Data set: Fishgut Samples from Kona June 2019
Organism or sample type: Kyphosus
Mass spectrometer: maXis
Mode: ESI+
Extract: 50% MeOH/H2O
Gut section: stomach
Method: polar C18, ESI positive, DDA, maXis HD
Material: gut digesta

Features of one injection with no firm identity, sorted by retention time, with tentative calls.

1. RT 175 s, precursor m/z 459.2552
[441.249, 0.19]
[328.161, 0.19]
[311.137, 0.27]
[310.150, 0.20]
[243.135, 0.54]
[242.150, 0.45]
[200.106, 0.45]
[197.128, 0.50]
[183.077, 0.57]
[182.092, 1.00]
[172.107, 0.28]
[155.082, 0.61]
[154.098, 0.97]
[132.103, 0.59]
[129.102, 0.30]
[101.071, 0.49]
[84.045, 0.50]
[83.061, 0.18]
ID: By mass alone: 172.107 C7H14N3O2+, 155.082 C7H11N2O2+, 132.103 C6H14NO2+, 101.071 C4H9N2O+, 84.045 C4H6NO+, 83.061 C4H7N2+. Often a marker: 84.045 (glutamate or glutamine fragment); isomers are possible. Formula: undetermined. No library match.

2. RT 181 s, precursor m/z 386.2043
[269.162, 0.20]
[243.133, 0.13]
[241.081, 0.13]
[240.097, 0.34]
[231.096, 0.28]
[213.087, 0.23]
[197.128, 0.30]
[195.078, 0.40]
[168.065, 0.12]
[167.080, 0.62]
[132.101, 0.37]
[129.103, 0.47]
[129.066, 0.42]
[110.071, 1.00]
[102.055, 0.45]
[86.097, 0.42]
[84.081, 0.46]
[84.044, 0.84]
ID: By mass alone: 129.066 C5H9N2O2+, 110.071 C5H8N3+, 102.055 C4H8NO2+, 86.097 C5H12N+, 84.081 C5H10N+, 84.044 C4H6NO+. Often a marker: 110.071 (histidine immonium), 86.097 (leucine or isoleucine immonium), 84.081 (lysine or pipecolate immonium); isomers are possible. Formula: undetermined. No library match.

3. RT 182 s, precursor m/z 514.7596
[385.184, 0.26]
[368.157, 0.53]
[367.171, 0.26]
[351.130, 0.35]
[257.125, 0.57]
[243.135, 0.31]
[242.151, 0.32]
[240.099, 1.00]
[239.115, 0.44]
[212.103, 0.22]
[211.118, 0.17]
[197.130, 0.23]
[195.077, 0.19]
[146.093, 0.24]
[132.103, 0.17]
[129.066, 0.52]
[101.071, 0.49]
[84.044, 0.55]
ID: By mass alone: 132.103 C6H14NO2+, 129.066 C5H9N2O2+, 101.071 C4H9N2O+, 84.044 C4H6NO+. Often a marker: 84.044 (glutamate or glutamine fragment); isomers are possible. Formula: undetermined. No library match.

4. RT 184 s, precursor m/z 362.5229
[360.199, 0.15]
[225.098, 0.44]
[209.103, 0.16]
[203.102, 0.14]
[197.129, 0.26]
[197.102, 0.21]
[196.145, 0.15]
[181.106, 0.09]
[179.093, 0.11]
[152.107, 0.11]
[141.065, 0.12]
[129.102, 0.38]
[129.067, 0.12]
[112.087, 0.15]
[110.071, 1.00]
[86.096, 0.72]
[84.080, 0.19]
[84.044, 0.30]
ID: By mass alone: 152.107 C9H14NO+, 141.065 C6H9N2O2+, 112.087 C5H10N3+, 110.071 C5H8N3+, 86.096 C5H12N+, 84.080 C5H10N+, 84.044 C4H6NO+. Often a marker: 110.071 (histidine immonium), 86.096 (leucine or isoleucine immonium), 84.080 (lysine or pipecolate immonium); isomers are possible. Formula: undetermined. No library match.

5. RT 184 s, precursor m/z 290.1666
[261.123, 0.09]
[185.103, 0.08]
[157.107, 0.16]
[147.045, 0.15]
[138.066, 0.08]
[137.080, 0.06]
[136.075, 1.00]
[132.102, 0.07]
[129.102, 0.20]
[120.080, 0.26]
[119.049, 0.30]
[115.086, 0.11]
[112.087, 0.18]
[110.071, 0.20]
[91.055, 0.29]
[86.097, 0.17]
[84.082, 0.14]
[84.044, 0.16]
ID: By mass alone: 112.087 C5H10N3+, 110.071 C5H8N3+, 91.055 C7H7+, 86.097 C5H12N+, 84.044 C4H6NO+. Often a marker: 110.071 (histidine immonium), 91.055 (benzyl or tropylium), 86.097 (leucine or isoleucine immonium); isomers are possible. Formula: undetermined. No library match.

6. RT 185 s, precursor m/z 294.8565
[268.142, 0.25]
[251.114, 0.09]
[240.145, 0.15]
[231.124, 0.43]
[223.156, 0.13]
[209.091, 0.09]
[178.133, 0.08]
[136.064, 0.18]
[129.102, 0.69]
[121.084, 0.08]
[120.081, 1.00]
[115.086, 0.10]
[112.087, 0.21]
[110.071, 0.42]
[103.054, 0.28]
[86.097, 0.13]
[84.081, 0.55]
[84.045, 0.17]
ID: By mass alone: 86.097 C5H12N+, 84.081 C5H10N+, 84.045 C4H6NO+. Often a marker: 84.081 (lysine or pipecolate immonium), 84.045 (glutamate or glutamine fragment); isomers are possible. Formula: undetermined. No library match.

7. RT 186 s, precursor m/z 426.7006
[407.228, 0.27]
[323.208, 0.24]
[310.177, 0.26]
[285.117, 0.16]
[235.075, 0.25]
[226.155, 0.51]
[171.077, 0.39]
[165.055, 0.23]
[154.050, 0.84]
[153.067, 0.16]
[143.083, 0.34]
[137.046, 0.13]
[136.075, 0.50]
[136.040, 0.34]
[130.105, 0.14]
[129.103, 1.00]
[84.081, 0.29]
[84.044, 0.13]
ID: By mass alone: 84.081 C5H10N+, 84.044 C4H6NO+. Often a marker: 84.081 (lysine or pipecolate immonium); isomers are possible. Formula: undetermined. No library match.

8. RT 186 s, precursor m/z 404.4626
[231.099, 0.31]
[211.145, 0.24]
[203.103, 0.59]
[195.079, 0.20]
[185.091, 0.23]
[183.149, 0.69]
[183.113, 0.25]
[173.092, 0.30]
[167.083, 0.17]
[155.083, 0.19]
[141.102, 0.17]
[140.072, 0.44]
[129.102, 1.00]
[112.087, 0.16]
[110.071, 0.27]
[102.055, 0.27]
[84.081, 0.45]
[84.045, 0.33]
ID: By mass alone: 173.092 C7H13N2O3+, 141.102 C7H13N2O+, 140.072 C7H10NO2+, 112.087 C5H10N3+, 102.055 C4H8NO2+, 84.081 C5H10N+, 84.045 C4H6NO+. Often a marker: 84.081 (lysine or pipecolate immonium), 84.045 (glutamate or glutamine fragment); isomers are possible. Formula: undetermined. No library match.

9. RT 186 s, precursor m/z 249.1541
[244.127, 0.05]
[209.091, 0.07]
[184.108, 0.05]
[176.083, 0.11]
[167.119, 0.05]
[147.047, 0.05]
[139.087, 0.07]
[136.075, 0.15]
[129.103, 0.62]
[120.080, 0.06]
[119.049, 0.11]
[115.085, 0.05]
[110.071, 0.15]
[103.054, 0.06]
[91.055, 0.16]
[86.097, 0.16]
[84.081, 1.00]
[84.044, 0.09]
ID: By mass alone: 84.081 C5H10N+, 84.044 C4H6NO+. Often a marker: 84.081 (lysine or pipecolate immonium); isomers are possible. Formula: undetermined. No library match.

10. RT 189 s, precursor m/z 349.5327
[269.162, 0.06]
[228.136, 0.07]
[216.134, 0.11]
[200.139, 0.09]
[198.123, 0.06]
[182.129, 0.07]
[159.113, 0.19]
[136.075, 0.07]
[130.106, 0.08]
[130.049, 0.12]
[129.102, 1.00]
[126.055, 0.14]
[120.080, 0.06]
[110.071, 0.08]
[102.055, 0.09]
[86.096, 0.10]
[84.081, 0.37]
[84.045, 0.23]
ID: By mass alone: 110.071 C5H8N3+, 102.055 C4H8NO2+, 86.096 C5H12N+, 84.081 C5H10N+, 84.045 C4H6NO+. Often a marker: 84.081 (lysine or pipecolate immonium), 84.045 (glutamate or glutamine fragment); isomers are possible. Formula: undetermined. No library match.

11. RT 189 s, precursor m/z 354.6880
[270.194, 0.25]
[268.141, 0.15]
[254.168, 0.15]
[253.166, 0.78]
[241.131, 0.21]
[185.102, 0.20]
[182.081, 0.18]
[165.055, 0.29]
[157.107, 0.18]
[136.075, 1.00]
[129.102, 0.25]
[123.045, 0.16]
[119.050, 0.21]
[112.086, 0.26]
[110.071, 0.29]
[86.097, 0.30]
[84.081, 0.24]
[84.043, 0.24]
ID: By mass alone: 123.045 C7H7O2+, 112.086 C5H10N3+, 110.071 C5H8N3+, 86.097 C5H12N+, 84.081 C5H10N+. Often a marker: 110.071 (histidine immonium), 86.097 (leucine or isoleucine immonium), 84.081 (lysine or pipecolate immonium); isomers are possible. Formula: undetermined. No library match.

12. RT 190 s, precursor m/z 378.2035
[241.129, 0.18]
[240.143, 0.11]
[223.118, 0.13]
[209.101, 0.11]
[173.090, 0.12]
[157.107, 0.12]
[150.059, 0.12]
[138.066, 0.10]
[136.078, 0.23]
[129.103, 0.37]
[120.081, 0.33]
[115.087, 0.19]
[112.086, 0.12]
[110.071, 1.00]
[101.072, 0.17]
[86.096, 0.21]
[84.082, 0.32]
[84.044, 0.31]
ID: By mass alone: 115.087 C5H11N2O+, 101.072 C4H9N2O+, 86.096 C5H12N+, 84.082 C5H10N+, 84.044 C4H6NO+. Often a marker: 86.096 (leucine or isoleucine immonium), 84.082 (lysine or pipecolate immonium), 84.044 (glutamate or glutamine fragment); isomers are possible. Formula: undetermined. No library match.

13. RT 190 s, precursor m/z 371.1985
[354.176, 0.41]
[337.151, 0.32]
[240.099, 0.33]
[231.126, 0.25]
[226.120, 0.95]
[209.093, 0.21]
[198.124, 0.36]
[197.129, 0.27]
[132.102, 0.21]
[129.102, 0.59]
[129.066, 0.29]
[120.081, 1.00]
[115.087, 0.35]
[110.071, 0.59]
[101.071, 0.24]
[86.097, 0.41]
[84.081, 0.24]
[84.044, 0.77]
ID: By mass alone: 115.087 C5H11N2O+, 110.071 C5H8N3+, 101.071 C4H9N2O+, 86.097 C5H12N+, 84.081 C5H10N+, 84.044 C4H6NO+. Often a marker: 110.071 (histidine immonium), 86.097 (leucine or isoleucine immonium), 84.081 (lysine or pipecolate immonium); isomers are possible. Formula: undetermined. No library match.

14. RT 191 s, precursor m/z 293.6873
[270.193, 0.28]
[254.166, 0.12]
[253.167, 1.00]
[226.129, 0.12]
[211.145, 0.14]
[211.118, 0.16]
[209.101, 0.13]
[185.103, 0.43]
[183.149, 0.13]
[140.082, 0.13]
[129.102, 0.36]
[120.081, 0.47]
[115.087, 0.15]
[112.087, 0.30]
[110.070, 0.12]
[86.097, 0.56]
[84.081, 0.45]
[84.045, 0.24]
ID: By mass alone: 86.097 C5H12N+, 84.081 C5H10N+, 84.045 C4H6NO+. Often a marker: 86.097 (leucine or isoleucine immonium), 84.081 (lysine or pipecolate immonium), 84.045 (glutamate or glutamine fragment); isomers are possible. Formula: undetermined. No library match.

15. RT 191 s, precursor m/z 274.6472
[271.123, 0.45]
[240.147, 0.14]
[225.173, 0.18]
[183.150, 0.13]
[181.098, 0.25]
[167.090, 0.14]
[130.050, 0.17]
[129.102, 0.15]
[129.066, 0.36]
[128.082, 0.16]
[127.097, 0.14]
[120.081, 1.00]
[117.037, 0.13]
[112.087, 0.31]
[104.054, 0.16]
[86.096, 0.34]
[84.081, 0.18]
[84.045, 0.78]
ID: Formula: undetermined. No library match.
